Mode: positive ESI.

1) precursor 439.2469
81.0698/7 [C6H9+] 85.1014/7 [C6H13+]
98.9839/7 [H4O4P+] 105.0703/12 [C8H9+]
109.1026/10 123.0419/8
135.1183/8 147.1224/8
155.0112/26 [C3H8O5P+] 195.1010/10 [C11H15O3+]
285.2433/13 [C17H33O3+] 299.2600/100 [C18H35O3+]
300.2616/21 437.1914/17
Result: Best ion formula, uncertain: C20H40O8P+. Another ion of the same compound would help confirm this. Retention 6.0 min.

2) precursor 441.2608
97.1029/6 98.9846/48 [H4O4P+]
107.0861/9 [C8H11+] 121.0990/8
123.0800/6 [C8H11O+] 155.0103/100 [C3H8O5P+]
157.0171/5 173.0202/10 [C3H10O6P+]
173.1330/5 [C13H17+] 229.0493/5
237.1113/9 [C13H17O4+] 251.1279/5
299.2569/27 [C18H35O3+] 383.1838/8 [C16H32O8P+ (loss of C4H10)]
Result: Best ion formula, uncertain: C20H42O8P+. Retention 6.2 min.

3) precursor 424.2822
98.9856/4 155.0121/5
252.2696/100 [C17H34N+] 253.2729/14
270.2797/22 [C17H36NO+] 271.2823/5
350.2433/6 424.2844/6 [C20H43NO6P+ precursor]
Result: Ion C20H43NO6P+, likely [M+H]+ of C20H42NO6P; structure open. Likely class: Glycerophospholipids. Retention 6.3 min.

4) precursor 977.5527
261.1283/16 358.2138/40
360.1970/28 471.2949/23
618.3378/20 620.3545/21
731.4214/36 732.4257/16
830.4838/41 831.4875/23
864.4844/16 878.4827/15 [C46H68N7O8S+ (loss of C5H9NO)]
914.5566/14 977.5535/100 [C51H77N8O9S+ precursor]
Result: [M+H]+ of C51H76N8O9S; a weak lead is Cyclolinopeptide E, CCC(C)C1NC(=O)C(Cc2ccccc2)NC(=O)C(C(C)CC)NC(=O)C2CCCN2C(=O)C(Cc2ccccc2)NC(=O)C(C(C)C)NC(=O)C(C(C)CC)NC(=O)C(CC[S+](C)[O-])NC1=O or something close to it. Retention 6.3 min.
Structure candidates for C51H76N8O9S [M+H]+, most likely first: 0.30 CCC(C)C1N=C(O)C(Cc2ccccc2)N=C(O)C(CC(C)C)N=C(O)C2CCCN2C(=O)C(Cc2ccccc2)N=C(O)C(C(C)C)N=C(O)C(CC(C)C)N=C(O)C(CC[S+](C)[O-])N=C1O | 0.10 Cyclolinopeptide E, CCC(C)C1NC(=O)C(Cc2ccccc2)NC(=O)C(C(C)CC)NC(=O)C2CCCN2C(=O)C(Cc2ccccc2)NC(=O)C(C(C)C)NC(=O)C(C(C)CC)NC(=O)C(CC[S+](C)[O-])NC1=O | 0.60 none of these

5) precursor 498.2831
85.1021/7 [C6H13+] 88.0406/8
98.9847/9 [H4O4P+] 123.0412/18
155.0091/10 173.0211/7 [C3H10O6P+]
179.0663/7 237.1138/12 [C13H17O4+]
311.1526/8 313.2738/100 [C19H37O3+]
314.2751/18 393.2352/7
495.3418/7 496.3540/8
Result: Best ion formula, uncertain: C22H45NO9P+. Likely class: Glycerophospholipids. Retention 6.4 min.

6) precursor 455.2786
98.9841/46 [H4O4P+] 155.0112/100 [C3H8O5P+]
173.0211/9 [C3H10O6P+] 229.0481/5 [C6H14O7P+]
313.2723/14 314.2791/5
453.2981/5
Result: Best ion formula, uncertain: C21H44O8P+. Likely class: Glycerophospholipids. This scan alone may not settle the call. Retention 6.5 min.

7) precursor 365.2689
123.0806/1 [C8H11O+] 135.1217/1
137.0629/1 152.0826/5 [C9H12O2+•]
165.0937/4 193.0815/1
193.1219/1 [C12H17O2+] 194.1279/3
264.2076/1 303.2681/1 [C21H35O+ (loss of CH2O3)]
347.2592/20 [C22H35O3+ (loss of H2O)] 348.2620/3
363.1700/1 365.2688/100 [C22H37O4+ precursor]
Result: Best ion formula, uncertain: C22H37O4+. This scan alone may not settle the call. Retention 6.6 min.

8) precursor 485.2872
155.0106/19 [C3H8O5P+] 239.2344/4
313.2746/100 [C19H37O3+] 314.2749/19
Result: Likely the lipid LPG 16:0 (C22H45O9P, [M+H]+). Retention 6.7 min.

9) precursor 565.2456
123.0443/1 [C7H7O2+] 208.1053/1
357.2273/1 493.2589/3 [C31H33N4O2+ (loss of C2O3)]
495.2672/1 506.2307/3
507.2263/1 [C32H31N2O4+ (loss of CH2N2O)] 521.2581/2 [C32H33N4O3+ (loss of CO2)]
537.2513/3 [C32H33N4O4+ (loss of CO)] 539.2701/1
549.2410/1 563.3016/1
563.3995/1 565.2444/100 [C33H33N4O5+ precursor]
Result: Best ion formula, uncertain: C33H33N4O5+. Retention 7.0 min.
Structure candidates for C33H32N4O5 [M+H]+, most likely first: 0.11 C=CC1=C(C)c2nc1cc1[nH]c(cc3nc(cc4[nH]c([o+]2)c(C=C)c4C)C(C)=C3CCC(=O)O)c(CCC(=O)[O-])c1C | 0.05 C=CC1=C(C)C2=NC1=Cc1[nH]c(c(CCC(=O)O)c1C)C=C1N=C(C=C3N=C(O2)C(C=C)=C3C)C(C)=C1CCC(=O)O | 0.84 none of these

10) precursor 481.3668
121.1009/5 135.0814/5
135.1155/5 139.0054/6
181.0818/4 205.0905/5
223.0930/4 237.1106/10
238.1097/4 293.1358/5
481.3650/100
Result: Best ion formula, uncertain: C30H50NaO3+. Another ion of the same compound would help confirm this. Retention 7.4 min.

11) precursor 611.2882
323.1476/9 479.2466/7 [C30H31N4O2+]
523.2627/9 [C33H35N2O4+ (loss of C2H4N2O2)] 533.2569/15 [C33H33N4O3+ (loss of C2H6O3)]
534.2531/7 [C34H34N2O4+•] 549.2531/10 [C33H33N4O4+ (loss of C2H6O2)]
550.2580/13 551.2619/19
552.2738/9 561.2485/12 [C34H33N4O4+ (loss of CH6O2)]
593.2752/29 [C35H37N4O5+ (loss of H2O)] 594.2785/11
609.2704/36 611.2856/100 [C35H39N4O6+ precursor]
Result: Ion C35H39N4O6+, likely [M+H]+ of C35H38N4O6; structure open. Likely class: Tetrapyrroles and derivatives. Retention 7.9 min.

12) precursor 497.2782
123.0416/5 123.0791/3
181.0784/4 193.0869/4 [C11H13O3+]
207.1356/4 [C8H19N2O4+] 237.1120/6 [C13H17O4+]
251.1270/4 279.1590/4 [C16H23O4+]
295.1552/5 [C16H23O5+] 385.1622/5
441.2196/38 [C20H33N4O5S+ (loss of C4H8)] 442.2229/10
495.2731/15 497.2777/100
Result: [M+H]+ of C24H40N4O5S; best candidate, uncertain: Cc1c(C)c(S(=O)(=O)NC(N)=NCCCC(N)C(=O)OC(C)(C)C)c(C)c2c1OC(C)(C)CC2. This scan alone may not settle the call. Retention 8.0 min.
Structure candidates for C24H40N4O5S [M+H]+, most likely first: 0.52 Cc1c(C)c(S(=O)(=O)NC(N)=NCCCC(N)C(=O)OC(C)(C)C)c(C)c2c1OC(C)(C)CC2 | 0.48 none of these

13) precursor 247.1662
107.0610/10 [C6H7N2+] 124.0868/100 [C6H10N3+]
125.0919/5 148.0868/22 [C8H10N3+ (loss of C4H9N3)]
165.1151/11
Result: Best ion formula, uncertain: C12H19N6+. Retention 8.3 min.

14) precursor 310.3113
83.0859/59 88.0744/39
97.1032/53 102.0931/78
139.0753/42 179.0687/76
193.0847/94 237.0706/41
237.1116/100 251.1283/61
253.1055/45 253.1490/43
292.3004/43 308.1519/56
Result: Best ion formula, uncertain: C20H40NO+. Possibly formed in the source. Some main peaks are unassigned, so the spectrum may be mixed. Retention 9.0 min.

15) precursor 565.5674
123.0417/5 193.0858/8
237.1142/5 281.2947/22 [C18H37N2+]
282.2802/100 [C18H36NO+] 283.2827/15
299.3040/27 300.3087/7
309.3268/16 [C20H41N2+] 310.3107/98 [C20H40NO+]
311.3155/19 327.3409/23
328.3419/6 565.5706/8 [C36H73N2O2+ precursor]
Result: [M+H]+ of C36H72N2O2; probably N-[2-(hexadecanoylamino)ethyl]octadecanamide, CCCCCCCCCCCCCCCCCC(=O)NCCNC(=O)CCCCCCCCCCCCCCC or a near isomer. Likely class: Fatty Acyls. This scan alone may not settle the call. Retention 9.1 min.
Structure candidates for C36H72N2O2 [M+H]+, most likely first: 0.74 N-[2-(hexadecanoylamino)ethyl]octadecanamide, CCCCCCCCCCCCCCCCCC(=O)NCCNC(=O)CCCCCCCCCCCCCCC | 0.26 none of these

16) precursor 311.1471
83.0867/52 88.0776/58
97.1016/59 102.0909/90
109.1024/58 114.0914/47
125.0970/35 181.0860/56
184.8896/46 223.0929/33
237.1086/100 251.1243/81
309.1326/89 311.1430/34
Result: Best ion formula, uncertain: C14H24NaO6+. This scan alone may not settle the call. Retention 9.1 min.

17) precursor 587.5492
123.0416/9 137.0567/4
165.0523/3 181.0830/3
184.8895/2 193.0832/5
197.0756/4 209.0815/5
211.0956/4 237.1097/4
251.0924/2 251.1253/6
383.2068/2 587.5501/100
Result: Best ion formula, uncertain: C36H72N2NaO2+. Another ion of the same compound would help confirm this. Retention 9.2 min.

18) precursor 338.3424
69.0708/51 [C5H9+] 83.0857/73 [C6H11+]
95.0861/52 [C7H11+] 97.0646/45 [C6H9O+]
97.1013/100 [C7H13+] 100.0763/60 [C5H10NO+]
107.0856/52 [C8H11+] 111.0806/43 [C7H11O+]
114.0918/40 [C6H12NO+] 121.1019/56 [C9H13+]
135.1169/71 [C10H15+] 149.1336/48 [C11H17+]
303.3049/40 [C22H39+ (loss of H2O + NH3)] 338.3420/68 [C22H44NO+ precursor]
Result: Ion C22H44NO+, likely [M+H]+ of C22H43NO; structure open. Likely class: Fatty Acyls. Retention 9.6 min.

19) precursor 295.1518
123.0408/20 123.0797/6 [C8H11O+]
137.0600/7 [C8H9O2+] 179.0688/96 [C8H12NaO3+]
180.0714/10 195.0996/30 [C9H16NaO3+]
207.1001/9 [C10H16NaO3+ (loss of C4H8O2)] 221.1140/6 [C11H18NaO3+ (loss of C3H6O2)]
235.0935/31 [C11H16NaO4+ (loss of C3H8O)] 235.1296/7 [C12H20NaO3+ (loss of C2H4O2)]
237.1100/100 [C11H18NaO4+ (loss of C3H6O)] 238.1119/6
263.1326/5 293.1335/15
Result: Best ion formula, uncertain: C14H24NaO5+. Retention 9.8 min.
Structure candidates for C14H24O5 [M+Na]+, most likely first: 0.16 1,2-bis[(4S)-2,2-dimethyl-1,3-dioxolan-4-yl]but-3-en-2-ol, C=CC(O)(CC1COC(C)(C)O1)C1COC(C)(C)O1 | 0.84 none of these

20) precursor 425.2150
123.0429/44 [C5H8NaO2+] 137.0576/25 [C6H10NaO2+]
179.0686/41 [C8H12NaO3+] 181.0836/30 [C8H14NaO3+]
193.0841/25 [C9H14NaO3+] 195.1001/19 [C9H16NaO3+]
197.0779/19 [C8H14NaO4+] 221.1122/24
235.1295/24 [C12H20NaO3+] 237.1101/100 [C11H18NaO4+]
253.1403/23 [C12H22NaO4+] 293.1354/20 [C14H22NaO5+]
295.1509/33 [C14H24NaO5+] 425.2124/26 [C20H34NaO8+ precursor]
Result: Ion C20H34NaO8+, likely [M+Na]+ of C20H34O8; structure open. Retention 9.8 min.

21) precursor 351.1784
123.0418/18 [C5H8NaO2+] 179.0679/18 [C8H12NaO3+]
181.0823/9 193.0818/20
219.0995/10 [C11H16NaO3+] 235.0942/69 [C11H16NaO4+]
236.0949/15 237.1147/14
291.1222/11 [C14H20NaO5+ (loss of C3H8O)] 291.1567/14 [C15H24NaO4+ (loss of C2H4O2)]
293.1371/100 [C14H22NaO5+ (loss of C3H6O)] 294.1397/15
349.1885/18 351.1787/47 [C17H28NaO6+ precursor]
Result: Ion C17H28NaO6+, likely [M+Na]+ of C17H28O6; structure open. Retention 9.9 min.

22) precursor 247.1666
107.0602/10 [C6H7N2+] 124.0874/100 [C6H10N3+]
125.0874/5 148.0873/28 [C8H10N3+ (loss of C4H9N3)]
165.1135/8 [C8H13N4+ (loss of C4H6N2)]
Result: Best ion formula, uncertain: C12H19N6+. Retention 9.9 min.

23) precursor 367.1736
121.0632/50 [C6H10NaO+] 123.0408/31
165.0527/16 [C7H10NaO3+] 179.0677/64 [C8H12NaO3+]
179.1029/18 181.0842/17 [C8H14NaO3+]
183.0628/16 [C7H12NaO4+] 193.0837/19 [C9H14NaO3+]
209.0789/18 [C9H14NaO4+] 235.1317/16 [C12H20NaO3+]
237.1097/100 [C11H18NaO4+] 307.1508/25 [C15H24NaO5+ (loss of C2H4O2)]
365.1948/25 367.1715/34 [C17H28NaO7+ precursor]
Result: Ion C17H28NaO7+, likely [M+Na]+ of C17H28O7; structure open. This scan alone may not settle the call. Retention 10.0 min.

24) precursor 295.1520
123.0426/23 [C5H8NaO2+] 137.0599/7 [C8H9O2+]
179.0687/100 [C8H12NaO3+] 180.0719/7
181.0848/5 [C8H14NaO3+] 195.1008/19
207.0982/5 235.0941/19 [C11H16NaO4+ (loss of C3H8O)]
237.1094/80 [C11H18NaO4+ (loss of C3H6O)] 238.1135/5
293.1380/15 293.1711/9
295.1515/13 [C14H24NaO5+ precursor]
Result: Best ion formula, uncertain: C14H24NaO5+. Retention 10.3 min.
Structure candidates for C14H24O5 [M+Na]+, most likely first: 0.16 1,2-bis[(4S)-2,2-dimethyl-1,3-dioxolan-4-yl]but-3-en-2-ol, C=CC(O)(CC1COC(C)(C)O1)C1COC(C)(C)O1 | 0.84 none of these

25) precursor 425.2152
123.0420/55 [C5H8NaO2+] 177.0892/35 [C9H14NaO2+]
179.0658/45 181.0844/31 [C8H14NaO3+]
193.0832/28 [C9H14NaO3+] 195.0992/42 [C9H16NaO3+]
223.0940/21 [C10H16NaO4+] 235.1308/52 [C12H20NaO3+]
237.1091/100 [C11H18NaO4+] 251.1251/26 [C12H20NaO4+]
253.1030/20 295.1521/38 [C14H24NaO5+]
423.2354/33 425.2110/21 [C20H34NaO8+ precursor]
Result: Ion C20H34NaO8+, likely [M+Na]+ of C20H34O8; structure open. Retention 10.3 min.

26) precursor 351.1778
123.0412/17 [C5H8NaO2+] 179.0667/19
181.0818/9 193.0844/11 [C9H14NaO3+]
221.1151/8 [C11H18NaO3+] 235.0937/85 [C11H16NaO4+]
237.1088/20 [C11H18NaO4+] 291.1215/12 [C14H20NaO5+ (loss of C3H8O)]
291.1563/10 [C15H24NaO4+ (loss of C2H4O2)] 293.1364/100 [C14H22NaO5+ (loss of C3H6O)]
294.1391/14 295.1179/10
349.1904/19 351.1782/53 [C17H28NaO6+ precursor]
Result: Ion C17H28NaO6+, likely [M+Na]+ of C17H28O6; structure open. Retention 10.5 min.

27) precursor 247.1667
107.0600/11 [C6H7N2+] 124.0871/100 [C6H10N3+]
125.0908/12 148.0881/40 [C8H10N3+ (loss of C4H9N3)]
165.1140/15 [C8H13N4+ (loss of C4H6N2)]
Result: Best ion formula, uncertain: C12H19N6+. Retention 10.5 min.

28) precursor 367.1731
121.0619/32 [C6H10NaO+] 123.0423/51 [C5H8NaO2+]
137.0569/25 [C6H10NaO2+] 179.0698/51 [C10H11O3+]
181.0828/27 [C8H14NaO3+] 193.0849/32 [C9H14NaO3+]
195.1000/20 [C9H16NaO3+] 209.0776/20 [C9H14NaO4+]
235.1313/20 [C12H20NaO3+] 237.1100/100 [C11H18NaO4+]
307.1519/25 [C15H24NaO5+ (loss of C2H4O2)] 309.1660/34 [C15H26NaO5+ (loss of C2H2O2)]
365.1902/23 367.1708/27 [C17H28NaO7+ precursor]
Result: Ion C17H28NaO7+, likely [M+Na]+ of C17H28O7; structure open. This scan alone may not settle the call. Retention 10.5 min.

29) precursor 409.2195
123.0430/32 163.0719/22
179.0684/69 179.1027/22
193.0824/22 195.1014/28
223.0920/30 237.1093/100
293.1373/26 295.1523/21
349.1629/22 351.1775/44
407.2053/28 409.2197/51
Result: Unassigned. Retention 10.6 min.

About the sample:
Organism: Ceratotherium simum simum
Acquired on: maXis
Study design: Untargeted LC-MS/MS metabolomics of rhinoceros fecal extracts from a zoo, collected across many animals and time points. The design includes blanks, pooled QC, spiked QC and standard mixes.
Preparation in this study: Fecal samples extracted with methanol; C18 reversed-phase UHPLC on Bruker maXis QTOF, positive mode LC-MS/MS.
Material: feces
Extract: methanol
Method: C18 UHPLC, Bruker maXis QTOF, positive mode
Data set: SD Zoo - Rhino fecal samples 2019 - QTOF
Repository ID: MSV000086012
